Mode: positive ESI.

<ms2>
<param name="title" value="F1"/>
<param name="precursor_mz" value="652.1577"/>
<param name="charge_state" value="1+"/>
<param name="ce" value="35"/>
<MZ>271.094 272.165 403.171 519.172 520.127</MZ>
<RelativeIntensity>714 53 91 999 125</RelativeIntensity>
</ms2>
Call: Tentative formulas, best first: C32H31NO12P+ (97% of fragment height). RT = 2853 s

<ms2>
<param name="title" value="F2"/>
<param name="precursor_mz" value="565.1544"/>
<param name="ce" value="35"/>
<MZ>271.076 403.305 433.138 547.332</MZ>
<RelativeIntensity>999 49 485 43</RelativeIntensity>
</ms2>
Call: Tentative composition C26H29O14+. RT = 2863 s.
Peak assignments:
271.076: C19H11O2+
Candidates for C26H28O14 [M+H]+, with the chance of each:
0.16 CC(=O)OCC1OC(OC2=CC(=O)c3c(O)c(C)c(C)c(O)c3C2=O)C(OC(C)=O)C(OC(C)=O)C1OC(C)=O
0.84 other

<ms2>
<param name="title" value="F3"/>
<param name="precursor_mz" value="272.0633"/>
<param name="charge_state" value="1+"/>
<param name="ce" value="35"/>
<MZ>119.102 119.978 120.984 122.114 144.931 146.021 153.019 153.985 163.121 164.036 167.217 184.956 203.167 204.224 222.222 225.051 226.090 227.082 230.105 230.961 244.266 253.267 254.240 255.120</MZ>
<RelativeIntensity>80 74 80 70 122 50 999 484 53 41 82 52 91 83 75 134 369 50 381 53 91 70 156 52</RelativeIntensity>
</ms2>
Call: Tentative composition C15H11O5+. The selected precursor is its M+1 isotope peak. RT = 2867 s

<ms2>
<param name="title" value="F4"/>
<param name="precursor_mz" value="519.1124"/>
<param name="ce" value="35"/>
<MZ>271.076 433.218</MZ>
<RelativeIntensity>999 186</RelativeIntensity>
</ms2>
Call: Tentative composition C24H23O13+. A better scan would help confirm this. The spectrum may be mixed. RT = 2870 s.
Peak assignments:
271.076: C19H11O2+
Candidates, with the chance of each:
0.13 Malonylgenistin, O=C(O)CC(=O)OCC1OC(Oc2cc(O)c3c(=O)c(-c4ccc(O)cc4)coc3c2)C(O)C(O)C1O as [M+H]+
0.07 O=C(O)CC(=O)OCC1OC(Oc2cc(O)c3c(=O)cc(-c4ccc(O)cc4)oc3c2)C(O)C(O)C1O as [M+H]+
0.06 Pelargonidin 3-O-(6-O-malonyl-glucoside), O=C(O)CC(=O)OCC1OC(Oc2cc3c(O)cc(O)cc3[o+]c2-c2ccc(O)cc2)C(O)C(O)C1O as [M]+
0.74 other

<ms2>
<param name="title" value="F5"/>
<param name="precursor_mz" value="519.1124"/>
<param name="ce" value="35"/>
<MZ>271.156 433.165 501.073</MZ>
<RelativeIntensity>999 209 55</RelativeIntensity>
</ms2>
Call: Tentative composition C24H23O13+. A better scan would help confirm this. The spectrum may be mixed. RT = 2872 s

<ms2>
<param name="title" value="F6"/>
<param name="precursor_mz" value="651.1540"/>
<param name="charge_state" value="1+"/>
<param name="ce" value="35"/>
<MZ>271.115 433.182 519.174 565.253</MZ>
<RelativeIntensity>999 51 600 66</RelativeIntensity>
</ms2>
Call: Tentative formulas, best first: C23H32N4O16P+ (79% of fragment height). RT = 2877 s

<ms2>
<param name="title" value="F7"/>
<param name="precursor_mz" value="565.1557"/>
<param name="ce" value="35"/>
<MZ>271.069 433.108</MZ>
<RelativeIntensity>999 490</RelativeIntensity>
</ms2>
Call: Tentative composition C26H29O14+. A better scan would help confirm this. Much of the strong signal is not assigned to this ion. RT = 2891 s

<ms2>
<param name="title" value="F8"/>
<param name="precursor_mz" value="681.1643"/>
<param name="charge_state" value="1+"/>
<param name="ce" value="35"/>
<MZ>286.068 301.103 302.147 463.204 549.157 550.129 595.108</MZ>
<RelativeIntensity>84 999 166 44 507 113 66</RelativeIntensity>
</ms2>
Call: Tentative formulas, best first: C24H34N4O17P+ (92% of fragment height). RT = 2896 s

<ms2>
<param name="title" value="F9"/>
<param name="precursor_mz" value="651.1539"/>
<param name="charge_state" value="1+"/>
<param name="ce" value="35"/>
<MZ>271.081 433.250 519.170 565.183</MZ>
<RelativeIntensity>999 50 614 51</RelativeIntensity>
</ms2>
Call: Ion formula C29H31O17+; adduct and structure open. A better scan would help confirm this. RT = 2898 s.
Peak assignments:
271.081: C12H15O7+

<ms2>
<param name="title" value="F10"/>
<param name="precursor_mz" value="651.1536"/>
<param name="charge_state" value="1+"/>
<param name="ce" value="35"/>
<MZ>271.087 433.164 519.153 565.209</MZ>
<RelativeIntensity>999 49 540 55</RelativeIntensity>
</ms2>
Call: Ion formula C29H31O17+; adduct and structure open. A better scan would help confirm this. Much of the strong signal is not assigned to this ion. RT = 2900 s

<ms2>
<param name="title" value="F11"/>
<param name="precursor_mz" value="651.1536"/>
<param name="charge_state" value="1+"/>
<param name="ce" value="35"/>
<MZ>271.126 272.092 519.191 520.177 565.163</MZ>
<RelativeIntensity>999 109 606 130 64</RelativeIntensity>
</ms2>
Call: Ion formula C29H31O17+; adduct and structure open. A better scan would help confirm this. Much of the strong signal is not assigned to this ion. RT = 2900 s

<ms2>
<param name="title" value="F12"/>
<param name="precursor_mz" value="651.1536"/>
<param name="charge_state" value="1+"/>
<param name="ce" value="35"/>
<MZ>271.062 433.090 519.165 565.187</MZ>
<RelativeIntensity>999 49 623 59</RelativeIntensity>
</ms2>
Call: Ion formula C29H31O17+; adduct and structure open. A better scan would help confirm this. RT = 2902 s

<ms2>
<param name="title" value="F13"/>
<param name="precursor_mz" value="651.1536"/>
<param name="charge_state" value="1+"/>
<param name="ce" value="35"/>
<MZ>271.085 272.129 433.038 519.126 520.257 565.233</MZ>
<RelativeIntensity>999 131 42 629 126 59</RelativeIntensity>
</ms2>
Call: Ion formula C29H31O17+; adduct and structure open. A better scan would help confirm this. Much of the strong signal is not assigned to this ion. RT = 2902 s

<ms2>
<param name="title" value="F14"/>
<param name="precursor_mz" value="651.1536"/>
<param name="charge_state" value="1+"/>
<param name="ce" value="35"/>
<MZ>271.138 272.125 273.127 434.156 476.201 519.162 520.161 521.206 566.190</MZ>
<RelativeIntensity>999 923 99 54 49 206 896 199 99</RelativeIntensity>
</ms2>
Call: Ion formula C29H31O17+; adduct and structure open. A better scan would help confirm this. RT = 2902 s

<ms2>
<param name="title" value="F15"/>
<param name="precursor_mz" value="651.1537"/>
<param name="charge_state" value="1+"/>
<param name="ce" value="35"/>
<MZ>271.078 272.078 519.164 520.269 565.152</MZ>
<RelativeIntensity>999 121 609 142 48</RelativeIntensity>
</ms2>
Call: Ion formula C29H31O17+; adduct and structure open. A better scan would help confirm this. Much of the strong signal is not assigned to this ion. RT = 2903 s

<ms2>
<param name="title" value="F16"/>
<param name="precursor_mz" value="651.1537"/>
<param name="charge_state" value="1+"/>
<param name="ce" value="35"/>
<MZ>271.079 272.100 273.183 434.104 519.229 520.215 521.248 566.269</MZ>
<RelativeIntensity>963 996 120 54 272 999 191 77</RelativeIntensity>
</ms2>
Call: Ion formula C29H31O17+; adduct and structure open. A better scan would help confirm this. Much of the strong signal is not assigned to this ion. RT = 2903 s

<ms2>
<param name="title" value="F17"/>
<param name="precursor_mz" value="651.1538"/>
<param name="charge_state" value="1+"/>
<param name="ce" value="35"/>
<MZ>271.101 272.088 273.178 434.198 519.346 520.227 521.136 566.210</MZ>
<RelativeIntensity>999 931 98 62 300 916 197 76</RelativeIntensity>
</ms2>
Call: Ion formula C29H31O17+; adduct and structure open. A better scan would help confirm this. RT = 2905 s.
Peak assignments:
271.101: C9H19O9+
272.088: C12H16O7+•

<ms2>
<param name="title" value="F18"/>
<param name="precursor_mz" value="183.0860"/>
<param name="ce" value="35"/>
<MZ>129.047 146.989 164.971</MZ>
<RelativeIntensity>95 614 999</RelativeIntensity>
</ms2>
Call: Tentative composition C6H15O6+. Much of the strong signal is not assigned to this ion. The spectrum may be mixed. RT = 2911 s

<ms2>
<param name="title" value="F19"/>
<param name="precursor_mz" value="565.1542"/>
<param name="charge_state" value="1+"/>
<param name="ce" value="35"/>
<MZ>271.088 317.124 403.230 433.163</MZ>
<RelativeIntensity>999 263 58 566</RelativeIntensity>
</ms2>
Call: Tentative composition C26H29O14+. A better scan would help confirm this. Much of the strong signal is not assigned to this ion. RT = 2912 s

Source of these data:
Listed for the study as a whole: Petroselinum crispum, blank sample
Acquired on: LTQ-FT (Thermo Fisher Scientific)
This injection: treatment: cultivation shelf grown; tissue: root; cultivar: Paramount; organism: Petroselinum crispum
Study: LC-MS analysis of parsley
